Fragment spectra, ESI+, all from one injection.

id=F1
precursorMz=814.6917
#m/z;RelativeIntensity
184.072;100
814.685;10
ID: A weak lead: SM 42:2;O2, C47H93N2O6P, [M+H]+. What was isolated is the M+1 isotope of that ion. RT = 7.7 min

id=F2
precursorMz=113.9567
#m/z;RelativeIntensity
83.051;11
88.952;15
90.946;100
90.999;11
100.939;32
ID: Likely inorganic or metal-containing ion. RT = 5.6 min

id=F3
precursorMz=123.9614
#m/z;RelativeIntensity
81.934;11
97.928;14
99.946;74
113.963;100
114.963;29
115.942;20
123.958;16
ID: Likely inorganic or metal-containing ion. RT = 7.2 min

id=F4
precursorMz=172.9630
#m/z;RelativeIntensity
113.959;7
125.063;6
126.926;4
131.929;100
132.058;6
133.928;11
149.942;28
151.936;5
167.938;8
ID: Likely inorganic or metal-containing ion. RT = 7.0 min

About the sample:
Run details: blank injection
